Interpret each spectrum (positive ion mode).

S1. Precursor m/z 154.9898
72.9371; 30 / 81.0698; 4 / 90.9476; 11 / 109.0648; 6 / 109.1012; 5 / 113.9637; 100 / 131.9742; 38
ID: Likely inorganic or metal-containing ion. RT 62 s.

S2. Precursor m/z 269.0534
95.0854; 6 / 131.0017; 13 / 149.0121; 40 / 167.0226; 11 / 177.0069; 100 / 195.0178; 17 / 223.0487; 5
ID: Likely metal adduct ion. RT 66 s.

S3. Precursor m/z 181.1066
57.0338; 51 C3H5O+ / 59.0494; 37 C3H7O+ / 71.0492; 49 C4H7O+ / 75.0441; 36 C3H7O2+ / 87.0441; 11 C4H7O2+ / 89.0597; 61 C4H9O2+ / 107.0704; 7 C4H11O3+ / 109.9586; 6 / 112.0281; 20 / 121.1011; 8 / 131.0703; 7 C6H11O3+ / 135.0806; 7 / 136.0756; 14 / 139.9238; 17 / 140.0412; 100 / 149.0465; 33 / 158.0486; 7 / 165.0546; 7
ID: C7H17O5+; most likely C7H16O5 as [M+H]+. No structure assigned. RT 61 s.
Ranked candidates for C7H16O5 [M+H]+: 3-(2-hydroxy-3-methoxypropoxy)propane-1,2-diol, COCC(O)COCC(O)CO (11%); 3-[(2S)-3-hydroxy-2-methoxypropoxy]propane-1,2-diol, COC(CO)COCC(O)CO (8%); COCC(CO)OC(CO)CO (in silico) (3%); something else (78%)

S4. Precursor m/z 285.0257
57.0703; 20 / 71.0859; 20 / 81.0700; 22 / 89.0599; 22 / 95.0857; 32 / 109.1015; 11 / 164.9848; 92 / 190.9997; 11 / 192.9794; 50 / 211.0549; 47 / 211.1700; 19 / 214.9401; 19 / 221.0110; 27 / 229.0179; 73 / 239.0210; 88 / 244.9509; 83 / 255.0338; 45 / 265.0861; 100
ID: Likely iron adduct ion: FeC7H17O8+. A better scan would help confirm this. RT 62 s.

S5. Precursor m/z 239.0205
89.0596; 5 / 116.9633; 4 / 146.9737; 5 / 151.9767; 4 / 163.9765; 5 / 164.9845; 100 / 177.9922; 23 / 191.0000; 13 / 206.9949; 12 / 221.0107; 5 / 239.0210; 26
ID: Likely iron adduct ion: FeC6H15O6+. RT 61 s.

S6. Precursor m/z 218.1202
62.9901; 4 CH3OS+ / 79.0542; 6 C6H7+ / 81.0005; 93 CH5O2S+ / 81.0701; 6 C6H9+ / 82.0650; 9 C5H8N+ / 93.0698; 22 C7H9+ / 95.0855; 4 C7H11+ / 96.0807; 5 C6H10N+ / 101.0597; 5 C5H9O2+ / 121.1011; 12 C9H13+ / 131.0014; 11 / 138.1277; 55 C9H16N+ / 149.0121; 32 / 167.0226; 4 / 177.0068; 23 / 195.0173; 4 / 218.1207; 100 C10H20NO2S+ (precursor)
ID: Best ion formula, uncertain: C10H20NO2S+. RT 65 s.
Ranked candidates for C10H19NO2S [M+H]+: 9-methylsulfonylnonanenitrile, CS(=O)(=O)CCCCCCCCC#N (44%); something else (56%)

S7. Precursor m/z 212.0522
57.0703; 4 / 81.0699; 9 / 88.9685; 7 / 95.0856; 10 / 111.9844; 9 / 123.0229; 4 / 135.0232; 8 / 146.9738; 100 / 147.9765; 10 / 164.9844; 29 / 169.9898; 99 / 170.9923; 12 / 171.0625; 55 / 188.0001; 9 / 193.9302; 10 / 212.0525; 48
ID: Composition C7H11NNaO5+; not identified further. Another ion of the same compound would help confirm this. Some main peaks are unassigned, so the spectrum may be mixed. RT 65 s.

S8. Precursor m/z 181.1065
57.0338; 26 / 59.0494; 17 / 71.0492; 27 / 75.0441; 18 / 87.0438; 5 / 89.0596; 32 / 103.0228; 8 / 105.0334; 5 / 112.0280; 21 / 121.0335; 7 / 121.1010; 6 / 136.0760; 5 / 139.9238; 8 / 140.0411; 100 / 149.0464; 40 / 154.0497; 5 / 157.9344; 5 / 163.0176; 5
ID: C7H17O5+; most likely C7H16O5 as [M+H]+. No structure assigned. Some main peaks are unassigned, so the spectrum may be mixed. RT 67 s.

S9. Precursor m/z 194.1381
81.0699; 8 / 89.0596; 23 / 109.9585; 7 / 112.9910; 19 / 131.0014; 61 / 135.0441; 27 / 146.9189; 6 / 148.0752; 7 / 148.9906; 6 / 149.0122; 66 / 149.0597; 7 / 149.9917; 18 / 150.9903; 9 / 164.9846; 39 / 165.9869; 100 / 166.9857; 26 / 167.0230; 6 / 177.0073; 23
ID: Best ion formula, uncertain: C8H20NO4+. A better scan would help confirm this. Some main peaks are unassigned, so the spectrum may be mixed. RT 63 s.

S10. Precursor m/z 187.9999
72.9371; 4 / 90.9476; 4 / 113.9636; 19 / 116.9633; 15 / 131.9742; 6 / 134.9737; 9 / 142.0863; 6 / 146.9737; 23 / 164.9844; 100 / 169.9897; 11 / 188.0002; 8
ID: Likely inorganic or metal-containing ion. RT 67 s.

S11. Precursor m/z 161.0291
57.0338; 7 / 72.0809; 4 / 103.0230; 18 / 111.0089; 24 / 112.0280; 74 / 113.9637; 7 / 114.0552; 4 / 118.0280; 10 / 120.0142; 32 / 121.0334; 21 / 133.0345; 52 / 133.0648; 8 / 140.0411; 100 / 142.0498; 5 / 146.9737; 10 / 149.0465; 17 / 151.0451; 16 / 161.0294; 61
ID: Likely magnesium adduct ion: MgC5H8NO2Na+. RT 64 s.

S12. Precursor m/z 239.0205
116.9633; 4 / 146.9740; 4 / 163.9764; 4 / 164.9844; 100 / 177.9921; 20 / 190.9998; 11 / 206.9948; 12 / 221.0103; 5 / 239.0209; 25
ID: Likely iron adduct ion: FeC6H15O6+. RT 66 s.

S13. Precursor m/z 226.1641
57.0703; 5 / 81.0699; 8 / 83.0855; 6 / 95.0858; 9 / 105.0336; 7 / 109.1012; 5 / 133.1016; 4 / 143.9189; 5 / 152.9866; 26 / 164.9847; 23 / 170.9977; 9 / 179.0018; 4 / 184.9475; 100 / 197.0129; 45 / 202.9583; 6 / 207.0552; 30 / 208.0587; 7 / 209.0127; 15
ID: By mass alone: 109.1012 C8H13+, 95.0858 C7H11+, 83.0855 C6H11+, 81.0699 C6H9+. RT 64 s.

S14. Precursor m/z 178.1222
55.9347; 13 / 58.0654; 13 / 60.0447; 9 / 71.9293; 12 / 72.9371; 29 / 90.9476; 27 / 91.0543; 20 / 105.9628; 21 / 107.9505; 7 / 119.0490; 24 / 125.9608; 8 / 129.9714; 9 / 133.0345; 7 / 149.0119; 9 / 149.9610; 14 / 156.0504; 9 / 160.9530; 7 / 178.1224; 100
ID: Best ion formula, uncertain: C11H16NO+. RT 66 s.

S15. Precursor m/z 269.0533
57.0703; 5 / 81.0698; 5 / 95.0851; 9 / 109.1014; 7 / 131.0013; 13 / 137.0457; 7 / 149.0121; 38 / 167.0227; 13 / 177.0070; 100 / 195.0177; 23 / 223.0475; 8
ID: Likely metal adduct ion. RT 60 s.

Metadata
Source: Pan troglodytes
Mass spectrometer: Q Exactive
Preparation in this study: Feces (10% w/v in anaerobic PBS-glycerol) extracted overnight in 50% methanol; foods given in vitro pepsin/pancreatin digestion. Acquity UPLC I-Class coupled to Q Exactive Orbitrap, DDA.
Extract: 50% methanol
Method: LC-MS/MS, Q Exactive, DDA
Material: feces
Project: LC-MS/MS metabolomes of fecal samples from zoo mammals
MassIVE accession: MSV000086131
